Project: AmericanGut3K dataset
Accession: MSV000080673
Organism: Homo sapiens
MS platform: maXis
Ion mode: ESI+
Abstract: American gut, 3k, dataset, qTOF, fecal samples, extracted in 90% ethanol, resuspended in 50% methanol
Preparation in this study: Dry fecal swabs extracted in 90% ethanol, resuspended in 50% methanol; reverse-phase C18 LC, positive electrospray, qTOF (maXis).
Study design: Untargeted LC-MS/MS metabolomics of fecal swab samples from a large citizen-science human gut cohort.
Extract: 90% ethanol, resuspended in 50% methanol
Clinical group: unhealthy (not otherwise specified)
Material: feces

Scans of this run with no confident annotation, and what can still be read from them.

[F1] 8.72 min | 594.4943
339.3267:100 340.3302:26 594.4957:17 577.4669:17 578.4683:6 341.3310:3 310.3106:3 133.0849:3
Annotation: C32H68NO8+; most likely C32H64O8 as [M+NH4]+. No structure assigned. Some main peaks are unassigned, so the spectrum may be mixed.

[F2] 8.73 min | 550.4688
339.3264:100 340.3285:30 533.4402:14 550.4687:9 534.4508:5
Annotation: C30H64NO7+; most likely C30H60O7 as [M+NH4]+. No structure assigned. Some main peaks are unassigned, so the spectrum may be mixed.

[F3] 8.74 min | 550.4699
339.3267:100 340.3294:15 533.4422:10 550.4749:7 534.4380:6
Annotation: C30H64NO7+; most likely C30H60O7 as [M+NH4]+. No structure assigned. Some main peaks are unassigned, so the spectrum may be mixed.

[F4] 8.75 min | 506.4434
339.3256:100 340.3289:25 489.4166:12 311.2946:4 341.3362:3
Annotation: C28H60NO6+; most likely C28H56O6 as [M+NH4]+. No structure assigned. Some main peaks are unassigned, so the spectrum may be mixed.

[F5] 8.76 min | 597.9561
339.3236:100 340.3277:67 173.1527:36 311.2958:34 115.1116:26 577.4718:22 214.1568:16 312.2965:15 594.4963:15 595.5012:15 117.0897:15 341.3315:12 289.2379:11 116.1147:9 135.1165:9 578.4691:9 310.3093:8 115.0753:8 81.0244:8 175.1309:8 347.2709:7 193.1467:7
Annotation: Low-mass fragments fit 135.1165 C10H15+, 115.0753 C6H11O2+.

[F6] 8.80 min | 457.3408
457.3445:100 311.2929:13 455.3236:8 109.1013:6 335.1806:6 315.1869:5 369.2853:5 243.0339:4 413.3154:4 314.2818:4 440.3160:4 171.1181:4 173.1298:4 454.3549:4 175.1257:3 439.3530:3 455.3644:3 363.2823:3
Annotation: Best ion formula, uncertain: C28H45N2O3+. A better scan would help confirm this.

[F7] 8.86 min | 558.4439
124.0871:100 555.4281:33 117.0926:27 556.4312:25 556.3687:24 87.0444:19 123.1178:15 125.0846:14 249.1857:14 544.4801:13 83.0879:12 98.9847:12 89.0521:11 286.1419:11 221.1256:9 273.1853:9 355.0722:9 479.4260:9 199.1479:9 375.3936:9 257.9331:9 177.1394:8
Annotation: Low-mass fragments fit 124.0871 C6H10N3+, 87.0444 C4H7O2+.

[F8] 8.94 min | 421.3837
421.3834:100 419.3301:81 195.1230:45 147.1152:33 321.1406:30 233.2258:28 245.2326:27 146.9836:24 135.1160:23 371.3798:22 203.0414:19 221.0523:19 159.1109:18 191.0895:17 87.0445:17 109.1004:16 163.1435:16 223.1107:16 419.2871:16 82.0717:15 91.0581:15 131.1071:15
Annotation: Best ion formula, uncertain: C31H49+. A better scan would help confirm this.

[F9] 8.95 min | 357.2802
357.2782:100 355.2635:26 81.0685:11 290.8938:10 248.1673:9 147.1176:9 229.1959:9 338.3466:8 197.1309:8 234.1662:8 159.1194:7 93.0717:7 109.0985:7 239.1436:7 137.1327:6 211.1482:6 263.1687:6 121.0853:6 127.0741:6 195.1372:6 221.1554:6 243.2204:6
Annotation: Ion formula C24H37O2+; adduct and structure open. A better scan would help confirm this.

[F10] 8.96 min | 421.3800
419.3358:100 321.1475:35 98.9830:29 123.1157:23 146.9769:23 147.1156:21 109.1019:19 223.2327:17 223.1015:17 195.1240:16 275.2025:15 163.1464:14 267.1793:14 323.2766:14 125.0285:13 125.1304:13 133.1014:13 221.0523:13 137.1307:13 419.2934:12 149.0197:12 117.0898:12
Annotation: Low-mass fragments fit 109.1019 C8H13+.

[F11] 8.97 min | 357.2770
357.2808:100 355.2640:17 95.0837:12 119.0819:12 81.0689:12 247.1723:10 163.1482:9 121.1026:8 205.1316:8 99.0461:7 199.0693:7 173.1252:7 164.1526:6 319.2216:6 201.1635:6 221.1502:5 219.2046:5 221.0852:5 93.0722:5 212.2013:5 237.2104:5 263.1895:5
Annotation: Best ion formula, uncertain: C24H37O2+. A better scan would help confirm this.

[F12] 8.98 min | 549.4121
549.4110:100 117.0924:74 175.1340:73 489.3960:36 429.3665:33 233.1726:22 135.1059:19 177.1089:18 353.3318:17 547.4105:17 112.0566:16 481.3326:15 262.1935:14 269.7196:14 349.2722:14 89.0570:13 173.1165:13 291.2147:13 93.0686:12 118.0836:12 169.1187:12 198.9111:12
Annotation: Not annotated.

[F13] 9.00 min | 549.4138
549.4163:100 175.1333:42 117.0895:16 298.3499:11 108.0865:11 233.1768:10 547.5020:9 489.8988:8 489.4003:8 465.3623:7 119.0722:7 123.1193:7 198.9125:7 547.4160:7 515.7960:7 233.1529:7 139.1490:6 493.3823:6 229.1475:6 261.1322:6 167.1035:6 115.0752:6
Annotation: Best ion formula, uncertain: C33H57O6+. A better scan would help confirm this.

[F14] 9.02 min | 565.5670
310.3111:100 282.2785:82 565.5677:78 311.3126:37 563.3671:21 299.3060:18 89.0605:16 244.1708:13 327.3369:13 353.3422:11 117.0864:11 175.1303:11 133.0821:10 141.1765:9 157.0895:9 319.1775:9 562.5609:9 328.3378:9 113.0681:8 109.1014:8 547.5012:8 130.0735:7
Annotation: Best ion formula, uncertain: C36H73N2O2+. Confidence 0.65.
Fragment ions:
- 109.1014 C8H13+
- 282.2785 C18H36NO+
- 299.3060 C18H39N2O+
- 310.3111 C20H40NO+
- 327.3369 C20H43N2O+
- 353.3422 C23H45O2+
- 565.5677 C36H73N2O2+ precursor
Structure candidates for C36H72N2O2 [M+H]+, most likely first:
- 0.21 N-[2-(hexadecanoylamino)ethyl]octadecanamide, CCCCCCCCCCCCCCCCCC(=O)NCCNC(=O)CCCCCCCCCCCCCCC
- 0.10 N-[4-(hexadecanoylamino)butyl]hexadecanamide, CCCCCCCCCCCCCCCC(=O)NCCCCNC(=O)CCCCCCCCCCCCCCC
- 0.69 none of these

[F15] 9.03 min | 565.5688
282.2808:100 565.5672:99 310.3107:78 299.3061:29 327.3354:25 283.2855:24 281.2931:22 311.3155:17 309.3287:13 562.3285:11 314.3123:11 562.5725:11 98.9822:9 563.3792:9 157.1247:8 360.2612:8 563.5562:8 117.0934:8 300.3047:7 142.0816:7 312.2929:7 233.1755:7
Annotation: Ion formula C36H73N2O2+; adduct and structure open. A better scan would help confirm this.

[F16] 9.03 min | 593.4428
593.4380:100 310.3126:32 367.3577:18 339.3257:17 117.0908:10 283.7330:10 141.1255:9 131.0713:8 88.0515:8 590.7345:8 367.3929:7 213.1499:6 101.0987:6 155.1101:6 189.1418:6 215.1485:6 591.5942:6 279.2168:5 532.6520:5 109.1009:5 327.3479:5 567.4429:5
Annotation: Low-mass fragments fit 109.1009 C8H13+.

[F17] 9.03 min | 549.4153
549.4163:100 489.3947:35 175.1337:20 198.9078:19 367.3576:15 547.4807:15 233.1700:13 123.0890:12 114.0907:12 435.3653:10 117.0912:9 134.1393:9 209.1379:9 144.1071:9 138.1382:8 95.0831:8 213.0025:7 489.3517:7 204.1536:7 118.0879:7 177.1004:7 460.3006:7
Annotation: Best ion formula, uncertain: C33H57O6+.

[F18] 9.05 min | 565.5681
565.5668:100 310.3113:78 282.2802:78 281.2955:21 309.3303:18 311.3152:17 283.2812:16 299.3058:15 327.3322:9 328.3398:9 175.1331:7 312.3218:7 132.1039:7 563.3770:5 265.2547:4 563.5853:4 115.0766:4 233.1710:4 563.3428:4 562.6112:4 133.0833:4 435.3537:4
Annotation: Likely N-[2-(hexadecanoylamino)ethyl]octadecanamide, CCCCCCCCCCCCCCCCCC(=O)NCCNC(=O)CCCCCCCCCCCCCCC or a close isomer (C36H72N2O2, [M+H]+). A better scan would help confirm this. Confidence 0.74.
Fragment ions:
- 281.2955 C18H37N2+
- 282.2802 C18H36NO+
- 299.3058 C18H39N2O+
- 310.3113 C20H40NO+
- 565.5668 C36H73N2O2+ precursor
Structure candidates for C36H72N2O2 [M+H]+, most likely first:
- 0.74 N-[2-(hexadecanoylamino)ethyl]octadecanamide, CCCCCCCCCCCCCCCCCC(=O)NCCNC(=O)CCCCCCCCCCCCCCC
- 0.26 none of these

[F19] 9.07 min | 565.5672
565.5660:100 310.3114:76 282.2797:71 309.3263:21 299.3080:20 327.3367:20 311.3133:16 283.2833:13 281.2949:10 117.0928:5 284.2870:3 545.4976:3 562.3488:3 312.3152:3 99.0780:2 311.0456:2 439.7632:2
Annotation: Likely N-[2-(hexadecanoylamino)ethyl]octadecanamide, CCCCCCCCCCCCCCCCCC(=O)NCCNC(=O)CCCCCCCCCCCCCCC or a close isomer (C36H72N2O2, [M+H]+). Confidence 0.72.
Fragment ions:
- 281.2949 C18H37N2+
- 282.2797 C18H36NO+
- 309.3263 C20H41N2+
- 310.3114 C20H40NO+
- 327.3367 C20H43N2O+
- 565.5660 C36H73N2O2+ precursor
Structure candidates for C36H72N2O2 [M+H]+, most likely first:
- 0.72 N-[2-(hexadecanoylamino)ethyl]octadecanamide, CCCCCCCCCCCCCCCCCC(=O)NCCNC(=O)CCCCCCCCCCCCCCC
- 0.28 none of these

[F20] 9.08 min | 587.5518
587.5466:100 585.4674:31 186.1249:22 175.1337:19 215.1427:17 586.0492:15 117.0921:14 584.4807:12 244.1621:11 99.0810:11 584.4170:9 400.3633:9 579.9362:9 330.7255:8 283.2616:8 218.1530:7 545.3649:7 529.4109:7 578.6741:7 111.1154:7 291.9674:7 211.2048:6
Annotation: Best ion formula, uncertain: C36H72N2NaO2+. This ion alone may not settle the call.

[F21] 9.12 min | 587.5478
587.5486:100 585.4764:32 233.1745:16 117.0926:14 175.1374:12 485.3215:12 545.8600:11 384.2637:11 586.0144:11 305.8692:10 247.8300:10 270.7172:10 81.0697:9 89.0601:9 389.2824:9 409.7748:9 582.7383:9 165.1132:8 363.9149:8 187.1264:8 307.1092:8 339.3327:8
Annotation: Best ion formula, uncertain: C36H72N2NaO2+. This ion alone may not settle the call.

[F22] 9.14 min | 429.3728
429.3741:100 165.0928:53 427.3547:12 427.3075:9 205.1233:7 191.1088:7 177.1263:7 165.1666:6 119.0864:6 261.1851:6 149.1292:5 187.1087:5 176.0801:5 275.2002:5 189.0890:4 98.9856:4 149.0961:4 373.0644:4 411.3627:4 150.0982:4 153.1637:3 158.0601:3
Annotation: Ion formula C29H49O2+; adduct and structure open.
